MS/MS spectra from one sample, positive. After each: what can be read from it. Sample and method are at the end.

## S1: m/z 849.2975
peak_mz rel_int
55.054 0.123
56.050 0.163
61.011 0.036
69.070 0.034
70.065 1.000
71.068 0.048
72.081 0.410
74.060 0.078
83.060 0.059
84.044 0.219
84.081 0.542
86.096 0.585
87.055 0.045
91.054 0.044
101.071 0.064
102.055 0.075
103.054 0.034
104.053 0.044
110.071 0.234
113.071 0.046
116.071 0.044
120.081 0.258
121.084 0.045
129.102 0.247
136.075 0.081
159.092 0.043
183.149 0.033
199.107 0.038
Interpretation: Fragments with one fitting formula: 136.075 C8H10NO+, 129.102 C6H13N2O+, 120.081 C8H10N+, 110.071 C5H8N3+, 102.055 C4H8NO2+, 101.071 C4H9N2O+, 86.096 C5H12N+, 84.081 C5H10N+, 84.044 C4H6NO+, 83.060 C4H7N2+, 74.060 C3H8NO+, 72.081 C4H10N+, 70.065 C4H8N+, 56.050 C3H6N+, 55.054 C4H7+. Often a marker: 120.081 (phenylalanine immonium), 110.071 (histidine immonium), 86.096 (leucine or isoleucine immonium); isomers are possible. No confident formula. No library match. Elutes at 315 s.

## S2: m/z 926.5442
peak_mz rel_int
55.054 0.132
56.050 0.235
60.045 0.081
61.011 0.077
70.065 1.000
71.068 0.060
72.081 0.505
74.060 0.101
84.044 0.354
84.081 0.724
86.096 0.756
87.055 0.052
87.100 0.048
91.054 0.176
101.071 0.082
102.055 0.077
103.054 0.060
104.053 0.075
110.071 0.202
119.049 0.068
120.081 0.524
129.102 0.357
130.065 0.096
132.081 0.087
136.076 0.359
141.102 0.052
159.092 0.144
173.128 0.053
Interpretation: Fragments with one fitting formula: 173.128 C8H17N2O2+, 159.092 C10H11N2+, 141.102 C7H13N2O+, 136.076 C8H10NO+, 132.081 C9H10N+, 130.065 C9H8N+, 129.102 C6H13N2O+, 120.081 C8H10N+, 110.071 C5H8N3+, 103.054 C8H7+, 102.055 C4H8NO2+, 101.071 C4H9N2O+, 91.054 C7H7+, 87.055 C3H7N2O+, 86.096 C5H12N+, 84.081 C5H10N+, 84.044 C4H6NO+, 74.060 C3H8NO+, 72.081 C4H10N+, 70.065 C4H8N+, 60.045 C2H6NO+, 56.050 C3H6N+, 55.054 C4H7+. Often a marker: 136.076 (tyrosine immonium), 120.081 (phenylalanine immonium), 110.071 (histidine immonium); isomers are possible. No confident formula. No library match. Elutes at 302 s.

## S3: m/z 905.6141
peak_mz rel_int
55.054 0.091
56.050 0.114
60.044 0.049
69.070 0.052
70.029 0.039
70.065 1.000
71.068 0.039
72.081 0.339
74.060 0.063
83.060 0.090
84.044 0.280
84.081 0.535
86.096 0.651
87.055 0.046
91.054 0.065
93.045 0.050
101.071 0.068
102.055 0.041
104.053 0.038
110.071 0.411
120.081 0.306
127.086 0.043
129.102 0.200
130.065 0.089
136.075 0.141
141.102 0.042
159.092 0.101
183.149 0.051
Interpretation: Fragments with one fitting formula: 159.092 C10H11N2+, 136.075 C8H10NO+, 130.065 C9H8N+, 129.102 C6H13N2O+, 120.081 C8H10N+, 110.071 C5H8N3+, 101.071 C4H9N2O+, 93.045 C5H5N2+, 91.054 C7H7+, 86.096 C5H12N+, 84.081 C5H10N+, 84.044 C4H6NO+, 83.060 C4H7N2+, 74.060 C3H8NO+, 72.081 C4H10N+, 70.065 C4H8N+, 69.070 C5H9+, 56.050 C3H6N+, 55.054 C4H7+. Often a marker: 120.081 (phenylalanine immonium), 110.071 (histidine immonium), 86.096 (leucine or isoleucine immonium); isomers are possible. No confident formula. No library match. Elutes at 299 s.

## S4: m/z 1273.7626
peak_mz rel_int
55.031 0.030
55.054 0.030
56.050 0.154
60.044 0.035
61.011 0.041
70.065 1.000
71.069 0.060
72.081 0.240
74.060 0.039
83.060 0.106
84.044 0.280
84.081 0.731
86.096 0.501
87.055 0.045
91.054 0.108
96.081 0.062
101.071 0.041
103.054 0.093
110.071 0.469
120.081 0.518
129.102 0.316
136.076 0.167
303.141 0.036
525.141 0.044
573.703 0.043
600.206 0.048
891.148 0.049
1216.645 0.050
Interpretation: Fragments with one fitting formula: 136.076 C8H10NO+, 129.102 C6H13N2O+, 120.081 C8H10N+, 110.071 C5H8N3+, 103.054 C8H7+, 96.081 C6H10N+, 91.054 C7H7+, 86.096 C5H12N+, 84.081 C5H10N+, 84.044 C4H6NO+, 83.060 C4H7N2+, 72.081 C4H10N+, 70.065 C4H8N+, 56.050 C3H6N+. Often a marker: 136.076 (tyrosine immonium), 120.081 (phenylalanine immonium), 110.071 (histidine immonium); isomers are possible. No confident formula. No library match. Elutes at 293 s.

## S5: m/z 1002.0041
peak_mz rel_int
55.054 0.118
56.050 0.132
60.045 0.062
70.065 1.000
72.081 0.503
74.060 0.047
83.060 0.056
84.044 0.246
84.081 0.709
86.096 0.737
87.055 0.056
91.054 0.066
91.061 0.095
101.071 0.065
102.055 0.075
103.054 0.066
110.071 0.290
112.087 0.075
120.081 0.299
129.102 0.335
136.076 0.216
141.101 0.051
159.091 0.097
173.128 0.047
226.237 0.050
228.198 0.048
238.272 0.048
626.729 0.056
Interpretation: Fragments with one fitting formula: 159.091 C10H11N2+, 136.076 C8H10NO+, 129.102 C6H13N2O+, 120.081 C8H10N+, 112.087 C5H10N3+, 110.071 C5H8N3+, 103.054 C8H7+, 102.055 C4H8NO2+, 101.071 C4H9N2O+, 91.054 C7H7+, 87.055 C3H7N2O+, 86.096 C5H12N+, 84.081 C5H10N+, 84.044 C4H6NO+, 83.060 C4H7N2+, 72.081 C4H10N+, 70.065 C4H8N+, 60.045 C2H6NO+, 56.050 C3H6N+, 55.054 C4H7+. Often a marker: 136.076 (tyrosine immonium), 120.081 (phenylalanine immonium), 110.071 (histidine immonium); isomers are possible. No confident formula. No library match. Elutes at 298 s.

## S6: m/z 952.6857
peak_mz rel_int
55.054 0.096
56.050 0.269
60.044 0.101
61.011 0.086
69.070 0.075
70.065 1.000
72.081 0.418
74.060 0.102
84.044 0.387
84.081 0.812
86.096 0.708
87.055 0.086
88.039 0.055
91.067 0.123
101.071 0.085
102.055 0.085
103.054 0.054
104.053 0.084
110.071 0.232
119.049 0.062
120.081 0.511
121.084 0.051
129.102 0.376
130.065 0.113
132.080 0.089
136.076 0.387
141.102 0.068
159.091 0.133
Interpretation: Fragments with one fitting formula: 159.091 C10H11N2+, 141.102 C7H13N2O+, 136.076 C8H10NO+, 132.080 C9H10N+, 130.065 C9H8N+, 129.102 C6H13N2O+, 120.081 C8H10N+, 110.071 C5H8N3+, 103.054 C8H7+, 102.055 C4H8NO2+, 101.071 C4H9N2O+, 88.039 C3H6NO2+, 87.055 C3H7N2O+, 86.096 C5H12N+, 84.081 C5H10N+, 84.044 C4H6NO+, 74.060 C3H8NO+, 72.081 C4H10N+, 70.065 C4H8N+, 69.070 C5H9+, 60.044 C2H6NO+, 56.050 C3H6N+, 55.054 C4H7+. Often a marker: 136.076 (tyrosine immonium), 120.081 (phenylalanine immonium), 110.071 (histidine immonium); isomers are possible. No confident formula. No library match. Elutes at 302 s.

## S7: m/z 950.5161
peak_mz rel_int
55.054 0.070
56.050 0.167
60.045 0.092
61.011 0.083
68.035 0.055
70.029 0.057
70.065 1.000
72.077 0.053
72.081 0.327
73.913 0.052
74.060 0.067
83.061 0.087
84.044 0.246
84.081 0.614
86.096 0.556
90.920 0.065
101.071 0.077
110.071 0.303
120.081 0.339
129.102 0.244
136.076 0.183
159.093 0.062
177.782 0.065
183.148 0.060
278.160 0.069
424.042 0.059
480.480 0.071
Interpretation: Fragments with one fitting formula: 136.076 C8H10NO+, 129.102 C6H13N2O+, 120.081 C8H10N+, 110.071 C5H8N3+, 101.071 C4H9N2O+, 86.096 C5H12N+, 84.081 C5H10N+, 84.044 C4H6NO+, 83.061 C4H7N2+, 74.060 C3H8NO+, 72.081 C4H10N+, 70.065 C4H8N+, 70.029 C3H4NO+, 60.045 C2H6NO+, 56.050 C3H6N+, 55.054 C4H7+. Often a marker: 136.076 (tyrosine immonium), 120.081 (phenylalanine immonium), 110.071 (histidine immonium); isomers are possible. No confident formula. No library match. Elutes at 300 s.

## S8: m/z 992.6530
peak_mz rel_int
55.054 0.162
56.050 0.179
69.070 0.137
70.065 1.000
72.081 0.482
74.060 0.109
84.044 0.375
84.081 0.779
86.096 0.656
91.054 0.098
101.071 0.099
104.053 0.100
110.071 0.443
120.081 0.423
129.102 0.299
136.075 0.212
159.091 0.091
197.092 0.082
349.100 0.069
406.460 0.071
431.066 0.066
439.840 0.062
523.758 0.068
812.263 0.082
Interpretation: Fragments with one fitting formula: 159.091 C10H11N2+, 136.075 C8H10NO+, 129.102 C6H13N2O+, 120.081 C8H10N+, 110.071 C5H8N3+, 101.071 C4H9N2O+, 91.054 C7H7+, 86.096 C5H12N+, 84.081 C5H10N+, 84.044 C4H6NO+, 74.060 C3H8NO+, 72.081 C4H10N+, 70.065 C4H8N+, 69.070 C5H9+, 56.050 C3H6N+, 55.054 C4H7+. Often a marker: 136.075 (tyrosine immonium), 120.081 (phenylalanine immonium), 110.071 (histidine immonium); isomers are possible. No confident formula. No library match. Elutes at 319 s.

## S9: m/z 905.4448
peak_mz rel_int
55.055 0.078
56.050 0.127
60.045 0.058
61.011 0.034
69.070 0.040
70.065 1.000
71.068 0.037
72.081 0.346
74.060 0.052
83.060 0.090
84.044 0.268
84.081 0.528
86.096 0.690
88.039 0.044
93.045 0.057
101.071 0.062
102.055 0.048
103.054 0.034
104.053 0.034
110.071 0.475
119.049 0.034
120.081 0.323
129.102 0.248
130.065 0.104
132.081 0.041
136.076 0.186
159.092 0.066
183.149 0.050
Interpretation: Fragments with one fitting formula: 159.092 C10H11N2+, 136.076 C8H10NO+, 130.065 C9H8N+, 129.102 C6H13N2O+, 120.081 C8H10N+, 110.071 C5H8N3+, 101.071 C4H9N2O+, 93.045 C5H5N2+, 86.096 C5H12N+, 84.081 C5H10N+, 84.044 C4H6NO+, 83.060 C4H7N2+, 74.060 C3H8NO+, 72.081 C4H10N+, 70.065 C4H8N+, 60.045 C2H6NO+, 56.050 C3H6N+, 55.055 C4H7+. Often a marker: 136.076 (tyrosine immonium), 120.081 (phenylalanine immonium), 110.071 (histidine immonium); isomers are possible. No confident formula. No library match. Elutes at 299 s.

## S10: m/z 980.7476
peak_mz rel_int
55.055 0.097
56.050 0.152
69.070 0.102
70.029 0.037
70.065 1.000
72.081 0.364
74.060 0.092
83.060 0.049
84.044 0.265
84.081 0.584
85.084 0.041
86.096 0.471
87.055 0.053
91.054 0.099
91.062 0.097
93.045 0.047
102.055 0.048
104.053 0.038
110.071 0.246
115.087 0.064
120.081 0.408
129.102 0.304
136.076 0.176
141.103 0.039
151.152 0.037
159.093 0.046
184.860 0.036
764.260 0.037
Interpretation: Fragments with one fitting formula: 136.076 C8H10NO+, 129.102 C6H13N2O+, 120.081 C8H10N+, 115.087 C5H11N2O+, 110.071 C5H8N3+, 91.054 C7H7+, 87.055 C3H7N2O+, 86.096 C5H12N+, 84.081 C5H10N+, 84.044 C4H6NO+, 74.060 C3H8NO+, 72.081 C4H10N+, 70.065 C4H8N+, 69.070 C5H9+, 56.050 C3H6N+, 55.055 C4H7+. Often a marker: 136.076 (tyrosine immonium), 120.081 (phenylalanine immonium), 110.071 (histidine immonium); isomers are possible. No confident formula. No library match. Elutes at 317 s.

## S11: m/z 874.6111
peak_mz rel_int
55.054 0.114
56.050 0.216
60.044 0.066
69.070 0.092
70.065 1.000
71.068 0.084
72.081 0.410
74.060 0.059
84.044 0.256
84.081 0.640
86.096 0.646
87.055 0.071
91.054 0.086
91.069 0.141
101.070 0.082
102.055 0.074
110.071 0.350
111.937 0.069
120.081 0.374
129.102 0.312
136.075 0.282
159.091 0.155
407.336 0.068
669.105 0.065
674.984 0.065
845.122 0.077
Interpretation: Fragments with one fitting formula: 159.091 C10H11N2+, 136.075 C8H10NO+, 129.102 C6H13N2O+, 120.081 C8H10N+, 110.071 C5H8N3+, 102.055 C4H8NO2+, 101.070 C4H9N2O+, 91.054 C7H7+, 87.055 C3H7N2O+, 86.096 C5H12N+, 84.081 C5H10N+, 84.044 C4H6NO+, 74.060 C3H8NO+, 72.081 C4H10N+, 70.065 C4H8N+, 69.070 C5H9+, 60.044 C2H6NO+, 56.050 C3H6N+, 55.054 C4H7+. Often a marker: 159.091 (tryptophan immonium), 136.075 (tyrosine immonium), 120.081 (phenylalanine immonium); isomers are possible. No confident formula. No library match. Elutes at 303 s.

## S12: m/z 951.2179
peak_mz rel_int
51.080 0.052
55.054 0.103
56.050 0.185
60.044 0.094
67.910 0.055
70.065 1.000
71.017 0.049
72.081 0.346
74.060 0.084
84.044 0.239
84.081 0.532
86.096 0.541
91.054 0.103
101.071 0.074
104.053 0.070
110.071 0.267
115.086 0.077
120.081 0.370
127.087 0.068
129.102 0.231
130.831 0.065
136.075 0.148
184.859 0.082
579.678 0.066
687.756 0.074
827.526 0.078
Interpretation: Fragments with one fitting formula: 136.075 C8H10NO+, 129.102 C6H13N2O+, 127.087 C6H11N2O+, 120.081 C8H10N+, 115.086 C5H11N2O+, 110.071 C5H8N3+, 101.071 C4H9N2O+, 91.054 C7H7+, 86.096 C5H12N+, 84.081 C5H10N+, 84.044 C4H6NO+, 74.060 C3H8NO+, 72.081 C4H10N+, 70.065 C4H8N+, 60.044 C2H6NO+, 56.050 C3H6N+, 55.054 C4H7+. Often a marker: 120.081 (phenylalanine immonium), 110.071 (histidine immonium), 86.096 (leucine or isoleucine immonium); isomers are possible. No confident formula. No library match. Elutes at 303 s.

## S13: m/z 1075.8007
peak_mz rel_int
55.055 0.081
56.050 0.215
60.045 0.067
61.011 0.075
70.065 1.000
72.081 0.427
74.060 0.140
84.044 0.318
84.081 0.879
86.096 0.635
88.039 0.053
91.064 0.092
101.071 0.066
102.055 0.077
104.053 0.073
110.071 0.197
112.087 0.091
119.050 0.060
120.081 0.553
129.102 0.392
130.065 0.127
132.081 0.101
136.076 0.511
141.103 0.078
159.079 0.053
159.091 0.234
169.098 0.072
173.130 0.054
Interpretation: Fragments with one fitting formula: 159.091 C10H11N2+, 141.103 C7H13N2O+, 136.076 C8H10NO+, 132.081 C9H10N+, 130.065 C9H8N+, 129.102 C6H13N2O+, 120.081 C8H10N+, 112.087 C5H10N3+, 110.071 C5H8N3+, 102.055 C4H8NO2+, 101.071 C4H9N2O+, 88.039 C3H6NO2+, 86.096 C5H12N+, 84.081 C5H10N+, 84.044 C4H6NO+, 74.060 C3H8NO+, 72.081 C4H10N+, 70.065 C4H8N+, 60.045 C2H6NO+, 56.050 C3H6N+, 55.055 C4H7+. Often a marker: 159.091 (tryptophan immonium), 136.076 (tyrosine immonium), 120.081 (phenylalanine immonium); isomers are possible. No confident formula. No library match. Elutes at 301 s.

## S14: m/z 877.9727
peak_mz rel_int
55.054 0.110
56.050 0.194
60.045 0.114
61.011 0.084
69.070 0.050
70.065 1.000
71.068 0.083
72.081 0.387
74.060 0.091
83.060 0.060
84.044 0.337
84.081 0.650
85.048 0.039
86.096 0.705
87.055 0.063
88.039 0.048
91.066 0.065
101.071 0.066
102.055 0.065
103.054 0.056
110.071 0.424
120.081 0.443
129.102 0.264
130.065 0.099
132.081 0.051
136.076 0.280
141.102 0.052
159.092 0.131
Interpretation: Fragments with one fitting formula: 159.092 C10H11N2+, 141.102 C7H13N2O+, 136.076 C8H10NO+, 132.081 C9H10N+, 130.065 C9H8N+, 129.102 C6H13N2O+, 120.081 C8H10N+, 110.071 C5H8N3+, 103.054 C8H7+, 102.055 C4H8NO2+, 101.071 C4H9N2O+, 87.055 C3H7N2O+, 86.096 C5H12N+, 84.081 C5H10N+, 84.044 C4H6NO+, 83.060 C4H7N2+, 74.060 C3H8NO+, 72.081 C4H10N+, 70.065 C4H8N+, 60.045 C2H6NO+, 56.050 C3H6N+, 55.054 C4H7+. Often a marker: 136.076 (tyrosine immonium), 120.081 (phenylalanine immonium), 110.071 (histidine immonium); isomers are possible. No confident formula. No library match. Elutes at 303 s.

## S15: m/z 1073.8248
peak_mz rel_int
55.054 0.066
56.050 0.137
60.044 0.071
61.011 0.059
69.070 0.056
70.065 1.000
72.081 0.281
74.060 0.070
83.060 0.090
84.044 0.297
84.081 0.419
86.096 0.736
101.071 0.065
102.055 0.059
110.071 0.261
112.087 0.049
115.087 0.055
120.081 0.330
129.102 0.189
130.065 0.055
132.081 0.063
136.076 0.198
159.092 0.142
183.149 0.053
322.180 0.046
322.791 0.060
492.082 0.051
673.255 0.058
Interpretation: Fragments with one fitting formula: 159.092 C10H11N2+, 136.076 C8H10NO+, 132.081 C9H10N+, 130.065 C9H8N+, 129.102 C6H13N2O+, 120.081 C8H10N+, 115.087 C5H11N2O+, 110.071 C5H8N3+, 102.055 C4H8NO2+, 101.071 C4H9N2O+, 86.096 C5H12N+, 84.081 C5H10N+, 84.044 C4H6NO+, 83.060 C4H7N2+, 74.060 C3H8NO+, 72.081 C4H10N+, 70.065 C4H8N+, 69.070 C5H9+, 60.044 C2H6NO+, 56.050 C3H6N+, 55.054 C4H7+. Often a marker: 136.076 (tyrosine immonium), 120.081 (phenylalanine immonium), 110.071 (histidine immonium); isomers are possible. No confident formula. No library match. Elutes at 304 s.

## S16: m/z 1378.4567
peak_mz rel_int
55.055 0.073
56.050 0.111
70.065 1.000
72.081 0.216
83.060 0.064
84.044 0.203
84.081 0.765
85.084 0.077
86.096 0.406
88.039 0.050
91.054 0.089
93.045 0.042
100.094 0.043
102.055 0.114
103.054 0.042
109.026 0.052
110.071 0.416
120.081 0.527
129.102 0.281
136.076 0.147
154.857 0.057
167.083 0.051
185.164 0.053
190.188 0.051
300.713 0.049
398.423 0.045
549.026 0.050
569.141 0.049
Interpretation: Fragments with one fitting formula: 136.076 C8H10NO+, 129.102 C6H13N2O+, 120.081 C8H10N+, 110.071 C5H8N3+, 102.055 C4H8NO2+, 91.054 C7H7+, 86.096 C5H12N+, 84.081 C5H10N+, 84.044 C4H6NO+, 83.060 C4H7N2+, 72.081 C4H10N+, 70.065 C4H8N+, 56.050 C3H6N+, 55.055 C4H7+. Often a marker: 120.081 (phenylalanine immonium), 110.071 (histidine immonium), 86.096 (leucine or isoleucine immonium); isomers are possible. No confident formula. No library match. Elutes at 296 s.

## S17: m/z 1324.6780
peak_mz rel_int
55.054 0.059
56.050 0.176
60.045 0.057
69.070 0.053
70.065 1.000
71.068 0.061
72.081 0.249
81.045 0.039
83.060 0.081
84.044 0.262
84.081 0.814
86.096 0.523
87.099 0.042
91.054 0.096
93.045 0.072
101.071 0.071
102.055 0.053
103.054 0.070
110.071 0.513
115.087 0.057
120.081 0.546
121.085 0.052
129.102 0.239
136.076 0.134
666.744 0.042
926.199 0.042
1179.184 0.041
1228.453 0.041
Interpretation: Fragments with one fitting formula: 136.076 C8H10NO+, 129.102 C6H13N2O+, 120.081 C8H10N+, 115.087 C5H11N2O+, 110.071 C5H8N3+, 103.054 C8H7+, 102.055 C4H8NO2+, 101.071 C4H9N2O+, 93.045 C5H5N2+, 91.054 C7H7+, 86.096 C5H12N+, 84.081 C5H10N+, 84.044 C4H6NO+, 83.060 C4H7N2+, 72.081 C4H10N+, 70.065 C4H8N+, 69.070 C5H9+, 60.045 C2H6NO+, 56.050 C3H6N+, 55.054 C4H7+. Often a marker: 120.081 (phenylalanine immonium), 110.071 (histidine immonium), 86.096 (leucine or isoleucine immonium); isomers are possible. No confident formula. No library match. Elutes at 294 s.

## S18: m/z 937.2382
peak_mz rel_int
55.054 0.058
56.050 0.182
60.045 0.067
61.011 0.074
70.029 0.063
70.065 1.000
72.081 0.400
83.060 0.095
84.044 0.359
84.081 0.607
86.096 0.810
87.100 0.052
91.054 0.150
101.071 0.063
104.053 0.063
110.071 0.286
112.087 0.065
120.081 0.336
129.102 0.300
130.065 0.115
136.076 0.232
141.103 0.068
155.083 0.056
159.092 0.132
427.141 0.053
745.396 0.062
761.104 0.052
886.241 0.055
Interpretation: Fragments with one fitting formula: 159.092 C10H11N2+, 141.103 C7H13N2O+, 136.076 C8H10NO+, 130.065 C9H8N+, 129.102 C6H13N2O+, 120.081 C8H10N+, 112.087 C5H10N3+, 110.071 C5H8N3+, 101.071 C4H9N2O+, 91.054 C7H7+, 86.096 C5H12N+, 84.081 C5H10N+, 84.044 C4H6NO+, 83.060 C4H7N2+, 72.081 C4H10N+, 70.065 C4H8N+, 70.029 C3H4NO+, 60.045 C2H6NO+, 56.050 C3H6N+, 55.054 C4H7+. Often a marker: 136.076 (tyrosine immonium), 120.081 (phenylalanine immonium), 110.071 (histidine immonium); isomers are possible. No confident formula. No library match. Elutes at 304 s.

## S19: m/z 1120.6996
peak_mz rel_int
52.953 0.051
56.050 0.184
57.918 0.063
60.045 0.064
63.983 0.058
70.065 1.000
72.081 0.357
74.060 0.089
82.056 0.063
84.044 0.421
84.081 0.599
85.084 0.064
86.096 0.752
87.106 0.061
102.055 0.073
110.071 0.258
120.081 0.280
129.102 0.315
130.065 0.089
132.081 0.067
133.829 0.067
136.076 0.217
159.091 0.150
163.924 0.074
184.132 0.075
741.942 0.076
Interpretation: Fragments with one fitting formula: 159.091 C10H11N2+, 136.076 C8H10NO+, 130.065 C9H8N+, 129.102 C6H13N2O+, 120.081 C8H10N+, 110.071 C5H8N3+, 102.055 C4H8NO2+, 86.096 C5H12N+, 84.081 C5H10N+, 84.044 C4H6NO+, 74.060 C3H8NO+, 72.081 C4H10N+, 70.065 C4H8N+, 60.045 C2H6NO+, 56.050 C3H6N+. Often a marker: 136.076 (tyrosine immonium), 120.081 (phenylalanine immonium), 110.071 (histidine immonium); isomers are possible. No confident formula. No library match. Elutes at 305 s.

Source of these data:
Organism: Mus musculus
Mass spectrometer: Q Exactive
Genotype: Baat knockout
Extract: 70% methanol
Material: cecum
Dataset: BAAT knockout mouse metabolome
Repository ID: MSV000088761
